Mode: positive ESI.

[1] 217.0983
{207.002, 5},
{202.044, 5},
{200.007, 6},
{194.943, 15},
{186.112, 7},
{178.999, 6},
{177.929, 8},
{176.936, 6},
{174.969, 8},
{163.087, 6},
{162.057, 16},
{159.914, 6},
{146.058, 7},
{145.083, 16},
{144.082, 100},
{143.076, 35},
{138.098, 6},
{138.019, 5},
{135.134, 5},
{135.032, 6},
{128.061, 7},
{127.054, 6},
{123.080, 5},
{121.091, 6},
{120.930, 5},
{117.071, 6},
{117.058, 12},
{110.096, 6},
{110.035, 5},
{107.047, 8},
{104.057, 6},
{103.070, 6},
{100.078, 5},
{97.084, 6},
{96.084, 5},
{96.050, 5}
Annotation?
Ion C12H13N2O2+, likely [M+H]+ of C12H12N2O2; structure open. Confidence 0.76. RT 89 s.
Peak formulas, by exact mass: 163.087: C9H11N2O+ (C3H2O lost); 144.082: C10H10N+ (C2H3NO2 lost); 127.054: C10H7+ (C2H6N2O2 lost); 123.080: C8H11O+ (C4H2N2O lost); 117.071: C9H9+; 117.058: C8H7N+•

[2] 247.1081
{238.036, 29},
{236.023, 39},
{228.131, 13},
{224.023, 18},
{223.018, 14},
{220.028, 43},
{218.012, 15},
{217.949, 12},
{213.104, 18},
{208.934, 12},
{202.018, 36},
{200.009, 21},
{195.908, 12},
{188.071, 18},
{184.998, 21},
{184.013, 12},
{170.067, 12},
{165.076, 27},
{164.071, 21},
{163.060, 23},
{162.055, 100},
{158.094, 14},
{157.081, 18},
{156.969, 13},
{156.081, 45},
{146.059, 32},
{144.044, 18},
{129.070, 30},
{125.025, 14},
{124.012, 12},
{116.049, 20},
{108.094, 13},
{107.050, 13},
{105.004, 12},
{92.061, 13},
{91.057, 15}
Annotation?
Ion C13H15N2O3+, likely [M+H]+ of C13H14N2O3; structure open. Much of the strong signal is not assigned to this ion. RT 91 s.

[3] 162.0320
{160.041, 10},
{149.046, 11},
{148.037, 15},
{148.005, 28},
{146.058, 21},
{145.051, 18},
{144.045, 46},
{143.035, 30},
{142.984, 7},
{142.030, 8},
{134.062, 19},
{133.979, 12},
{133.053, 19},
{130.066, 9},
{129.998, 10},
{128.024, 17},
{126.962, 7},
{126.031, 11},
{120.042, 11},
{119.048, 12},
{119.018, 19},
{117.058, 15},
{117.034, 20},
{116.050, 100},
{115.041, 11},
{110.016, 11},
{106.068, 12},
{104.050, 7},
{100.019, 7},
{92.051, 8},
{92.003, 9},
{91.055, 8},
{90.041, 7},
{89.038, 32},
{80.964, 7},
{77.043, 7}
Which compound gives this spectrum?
No confident formula. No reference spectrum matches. RT 95 s.

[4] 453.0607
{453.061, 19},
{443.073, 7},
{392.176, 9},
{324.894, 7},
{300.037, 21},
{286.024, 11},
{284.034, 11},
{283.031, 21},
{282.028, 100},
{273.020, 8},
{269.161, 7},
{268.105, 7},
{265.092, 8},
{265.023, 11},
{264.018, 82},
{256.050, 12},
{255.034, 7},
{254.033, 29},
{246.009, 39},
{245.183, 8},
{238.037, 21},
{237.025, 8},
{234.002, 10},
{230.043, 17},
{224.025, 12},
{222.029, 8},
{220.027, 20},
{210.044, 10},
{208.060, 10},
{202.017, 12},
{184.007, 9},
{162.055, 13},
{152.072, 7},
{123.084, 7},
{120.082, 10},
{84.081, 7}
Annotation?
By mass alone: 152.072 C8H10NO2+, 120.082 C8H10N+, 84.081 C5H10N+. Tentative formulas, best first: C18H17N2O10S+ (score 0.30, explains 100%). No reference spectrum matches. RT 97 s.

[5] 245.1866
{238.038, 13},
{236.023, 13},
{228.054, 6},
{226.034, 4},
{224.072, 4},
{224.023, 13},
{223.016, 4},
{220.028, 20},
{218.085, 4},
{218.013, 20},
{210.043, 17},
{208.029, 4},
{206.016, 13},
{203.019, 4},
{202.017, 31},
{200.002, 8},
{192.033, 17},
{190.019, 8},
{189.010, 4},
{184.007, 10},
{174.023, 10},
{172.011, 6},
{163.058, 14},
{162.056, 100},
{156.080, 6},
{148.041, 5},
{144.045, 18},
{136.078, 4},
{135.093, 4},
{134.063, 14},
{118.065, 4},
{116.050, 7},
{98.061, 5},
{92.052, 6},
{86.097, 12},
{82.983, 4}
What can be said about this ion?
By mass alone: 86.097 C5H12N+. No confident formula. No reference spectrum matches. RT 99 s.

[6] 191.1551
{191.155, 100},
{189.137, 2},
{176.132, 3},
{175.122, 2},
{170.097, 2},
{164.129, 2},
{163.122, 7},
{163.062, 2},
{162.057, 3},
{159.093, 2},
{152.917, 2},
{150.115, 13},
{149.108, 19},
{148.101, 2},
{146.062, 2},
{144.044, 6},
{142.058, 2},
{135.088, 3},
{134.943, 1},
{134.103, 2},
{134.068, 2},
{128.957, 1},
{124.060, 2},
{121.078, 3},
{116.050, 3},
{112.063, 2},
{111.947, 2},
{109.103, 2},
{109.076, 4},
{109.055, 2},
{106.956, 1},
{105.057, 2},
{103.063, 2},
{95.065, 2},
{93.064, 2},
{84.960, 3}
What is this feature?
Ion C12H19N2+, likely [M+H]+ of C12H18N2; structure open. Confidence 0.72. RT 106 s.
Peak formulas, by exact mass: 191.155: precursor; 176.132: C11H16N2+•; 175.122: C11H15N2+ (CH4 lost); 150.115: C9H14N2+•; 149.108: C9H13N2+ (C3H6 lost); 109.076: C6H9N2+ (C6H10 lost); 105.057: C7H7N+•

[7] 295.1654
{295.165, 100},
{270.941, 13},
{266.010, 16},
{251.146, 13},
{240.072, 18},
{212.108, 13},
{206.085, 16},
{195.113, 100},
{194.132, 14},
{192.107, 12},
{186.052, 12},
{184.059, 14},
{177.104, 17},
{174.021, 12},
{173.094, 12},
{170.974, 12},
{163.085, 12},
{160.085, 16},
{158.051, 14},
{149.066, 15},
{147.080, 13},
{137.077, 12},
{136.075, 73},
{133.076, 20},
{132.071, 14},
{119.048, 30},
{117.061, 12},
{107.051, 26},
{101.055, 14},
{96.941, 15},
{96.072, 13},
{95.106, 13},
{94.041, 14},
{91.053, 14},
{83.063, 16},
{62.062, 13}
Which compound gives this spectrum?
Ion C15H23N2O4+, likely [M+H]+ of C15H22N2O4; structure open. RT 121 s.

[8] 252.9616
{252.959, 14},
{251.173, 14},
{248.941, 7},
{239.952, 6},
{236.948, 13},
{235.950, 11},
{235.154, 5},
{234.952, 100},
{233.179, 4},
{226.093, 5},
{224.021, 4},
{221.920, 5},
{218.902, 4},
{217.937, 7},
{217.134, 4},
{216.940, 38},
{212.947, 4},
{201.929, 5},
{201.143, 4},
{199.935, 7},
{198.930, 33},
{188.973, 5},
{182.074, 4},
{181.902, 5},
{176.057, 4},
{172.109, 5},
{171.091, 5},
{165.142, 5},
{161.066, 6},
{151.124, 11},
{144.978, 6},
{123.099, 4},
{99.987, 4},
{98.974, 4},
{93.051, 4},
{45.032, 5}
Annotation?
Reads as inorganic or metal-containing ion. This scan alone may not settle the call. Confidence 0.78. RT 124 s.

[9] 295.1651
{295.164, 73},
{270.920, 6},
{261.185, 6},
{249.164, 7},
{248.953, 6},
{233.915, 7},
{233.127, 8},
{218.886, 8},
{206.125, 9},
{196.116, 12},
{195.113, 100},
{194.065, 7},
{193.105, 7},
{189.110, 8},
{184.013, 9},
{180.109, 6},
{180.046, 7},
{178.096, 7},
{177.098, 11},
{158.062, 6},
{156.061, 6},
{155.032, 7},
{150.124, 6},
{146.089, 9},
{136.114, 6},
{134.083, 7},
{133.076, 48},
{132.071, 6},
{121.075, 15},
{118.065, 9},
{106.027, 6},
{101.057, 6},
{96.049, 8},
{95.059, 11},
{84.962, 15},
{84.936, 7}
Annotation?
Best ion formula, uncertain: C15H23N2O4+. Confidence 0.57. RT 130 s.
Peak formulas, by exact mass: 295.164: precursor; 195.113: C10H15N2O2+; 158.062: C10H8NO+; 133.076: C8H9N2+; 121.075: C7H9N2+; 118.065: C8H8N+

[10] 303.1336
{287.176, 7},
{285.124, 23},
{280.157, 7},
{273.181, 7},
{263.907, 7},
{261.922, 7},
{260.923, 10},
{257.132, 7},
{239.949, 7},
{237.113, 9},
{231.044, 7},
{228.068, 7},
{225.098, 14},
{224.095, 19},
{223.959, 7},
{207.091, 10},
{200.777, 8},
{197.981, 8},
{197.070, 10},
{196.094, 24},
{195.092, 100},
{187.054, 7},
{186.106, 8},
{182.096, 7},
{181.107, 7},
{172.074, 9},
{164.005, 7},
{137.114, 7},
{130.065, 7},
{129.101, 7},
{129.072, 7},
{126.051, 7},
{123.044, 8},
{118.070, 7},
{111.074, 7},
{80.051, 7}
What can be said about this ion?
Best ion formula, uncertain: C16H19N2O4+. Confidence 0.55. RT 133 s.
Peak formulas, by exact mass: 285.124: C16H17N2O3+ (H2O lost); 237.113: C13H17O4+ (C3H2N2 lost); 224.095: C14H12N2O+•; 207.091: C14H11N2+ (C2H8O4 lost); 197.070: C9H11NO4+•; 195.092: C13H11N2+; 182.096: C13H12N+; 130.065: C9H8N+; 129.101: C6H13N2O+; 123.044: C7H7O2+; 80.051: C5H6N+

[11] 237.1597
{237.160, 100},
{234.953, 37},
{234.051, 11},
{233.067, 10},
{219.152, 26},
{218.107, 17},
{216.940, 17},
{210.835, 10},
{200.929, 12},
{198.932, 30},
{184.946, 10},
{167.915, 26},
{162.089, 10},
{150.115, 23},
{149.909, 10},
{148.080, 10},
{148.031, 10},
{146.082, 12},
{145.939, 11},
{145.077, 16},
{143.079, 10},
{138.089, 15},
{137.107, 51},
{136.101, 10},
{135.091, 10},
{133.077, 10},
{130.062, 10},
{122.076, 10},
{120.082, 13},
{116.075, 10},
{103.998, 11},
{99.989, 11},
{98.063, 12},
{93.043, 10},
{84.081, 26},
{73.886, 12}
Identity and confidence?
Best ion formula, uncertain: C13H21N2O2+. Much of the strong signal is not assigned to this ion. RT 136 s.

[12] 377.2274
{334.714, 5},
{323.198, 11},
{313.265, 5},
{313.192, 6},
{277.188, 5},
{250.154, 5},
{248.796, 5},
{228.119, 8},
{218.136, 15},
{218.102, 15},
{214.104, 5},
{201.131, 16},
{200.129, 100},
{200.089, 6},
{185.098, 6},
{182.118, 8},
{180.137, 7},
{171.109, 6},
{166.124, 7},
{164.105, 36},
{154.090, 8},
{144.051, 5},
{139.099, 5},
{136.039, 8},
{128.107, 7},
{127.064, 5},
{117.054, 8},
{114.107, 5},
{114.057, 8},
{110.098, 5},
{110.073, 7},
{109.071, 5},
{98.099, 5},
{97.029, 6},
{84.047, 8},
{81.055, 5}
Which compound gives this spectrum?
Ion C17H33N2O7+, likely [M+H]+ of C17H32N2O7; structure open. This scan alone may not settle the call. Confidence 0.75. RT 138 s.
Peak formulas, by exact mass: 323.198: C17H27N2O4+ (3 H2O lost); 218.102: C9H16NO5+; 200.129: C10H18NO3+; 185.098: C13H13O+; 182.118: C10H16NO2+; 166.124: C10H16NO+; 136.039: C7H6NO2+; 128.107: C7H14NO+; 97.029: C5H5O2+

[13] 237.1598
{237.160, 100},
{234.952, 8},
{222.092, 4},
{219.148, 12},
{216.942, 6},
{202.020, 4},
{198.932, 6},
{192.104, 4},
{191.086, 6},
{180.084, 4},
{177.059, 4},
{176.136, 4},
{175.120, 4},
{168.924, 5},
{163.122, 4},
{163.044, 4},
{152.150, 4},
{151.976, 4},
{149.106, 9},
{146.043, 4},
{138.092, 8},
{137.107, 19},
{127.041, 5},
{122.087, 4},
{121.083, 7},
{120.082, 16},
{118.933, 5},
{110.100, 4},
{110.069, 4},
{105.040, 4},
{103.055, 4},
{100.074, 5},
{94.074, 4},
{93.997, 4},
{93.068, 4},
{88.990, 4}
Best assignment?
Ion C13H21N2O2+, likely [M+H]+ of C13H20N2O2; structure open. RT 138 s.

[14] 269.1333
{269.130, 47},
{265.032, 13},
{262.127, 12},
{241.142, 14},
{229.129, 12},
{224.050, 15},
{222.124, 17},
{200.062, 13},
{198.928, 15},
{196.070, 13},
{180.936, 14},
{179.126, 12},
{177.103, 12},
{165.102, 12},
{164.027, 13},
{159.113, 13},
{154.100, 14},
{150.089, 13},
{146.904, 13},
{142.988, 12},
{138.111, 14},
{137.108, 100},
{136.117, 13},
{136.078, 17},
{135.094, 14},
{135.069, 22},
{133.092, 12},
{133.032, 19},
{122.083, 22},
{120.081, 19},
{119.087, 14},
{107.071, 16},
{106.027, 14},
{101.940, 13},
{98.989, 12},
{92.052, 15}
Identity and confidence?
By mass alone: 137.108 C8H13N2+, 120.081 C8H10N+, 107.071 C4H11O3+. Possible markers: 120.081 (phenylalanine immonium). No confident formula. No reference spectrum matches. RT 141 s.

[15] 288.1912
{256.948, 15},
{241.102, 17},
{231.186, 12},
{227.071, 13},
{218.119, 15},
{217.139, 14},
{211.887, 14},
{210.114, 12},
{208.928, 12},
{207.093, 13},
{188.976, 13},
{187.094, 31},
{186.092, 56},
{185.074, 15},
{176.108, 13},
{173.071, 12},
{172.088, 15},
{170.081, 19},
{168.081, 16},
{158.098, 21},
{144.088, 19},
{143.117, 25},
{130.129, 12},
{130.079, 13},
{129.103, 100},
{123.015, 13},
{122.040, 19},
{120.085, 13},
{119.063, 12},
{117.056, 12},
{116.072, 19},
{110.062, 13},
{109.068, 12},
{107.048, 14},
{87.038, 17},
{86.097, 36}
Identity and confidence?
Ion formula C13H26N3O4+; adduct and structure open. This scan alone may not settle the call. Much of the strong signal is not assigned to this ion. RT 142 s.

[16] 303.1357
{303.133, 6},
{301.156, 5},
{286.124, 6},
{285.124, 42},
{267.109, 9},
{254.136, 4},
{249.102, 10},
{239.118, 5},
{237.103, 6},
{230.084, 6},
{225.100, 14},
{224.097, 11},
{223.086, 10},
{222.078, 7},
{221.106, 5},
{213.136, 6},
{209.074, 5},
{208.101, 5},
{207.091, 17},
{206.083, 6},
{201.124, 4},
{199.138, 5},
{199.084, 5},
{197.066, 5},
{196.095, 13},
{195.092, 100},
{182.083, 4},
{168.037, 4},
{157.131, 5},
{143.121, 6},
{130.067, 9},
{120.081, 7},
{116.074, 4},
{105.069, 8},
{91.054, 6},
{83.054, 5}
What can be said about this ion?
Tentatively Aspergillspin B, OCC(O)C(O)CC(O)c1nccc2c1[nH]c1ccccc12 (C16H18N2O4, [M+H]+). Confidence 0.58. RT 144 s.
Peak formulas, by exact mass: 303.133: precursor; 285.124: C16H17N2O3+ (H2O lost); 249.102: C16H13N2O+ (3 H2O lost); 239.118: C15H15N2O+ (CH2O2 + H2O lost); 237.103: C15H13N2O+ (CH6O3 lost); 225.100: C11H15NO4+•; 223.086: C14H11N2O+ (C2H8O3 lost); 222.078: C11H12NO4+ (C5H7N lost); 207.091: C14H11N2+ (C2H8O4 lost); 206.083: C11H12NO3+ (C5H7NO lost); 195.092: C13H11N2+; 120.081: C8H10N+; 105.069: C8H9+; 91.054: C7H7+
Structure candidates for C16H18N2O4 [M+H]+, most likely first: Aspergillspin B, OCC(O)C(O)CC(O)c1nccc2c1[nH]c1ccccc12 (58%); other (42%)

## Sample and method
Species: Mus musculus
MS platform: maXis
Study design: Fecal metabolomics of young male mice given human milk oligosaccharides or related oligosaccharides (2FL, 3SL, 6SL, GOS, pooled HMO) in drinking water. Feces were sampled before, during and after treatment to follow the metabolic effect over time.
Treatment: HMO in drinking water
Method: C18 reverse phase, positive ESI LC-MS/MS
Material: feces
Treatment stage: Treatment
Time: day of treatment: d3
Keywords: Metabolomics
Accession: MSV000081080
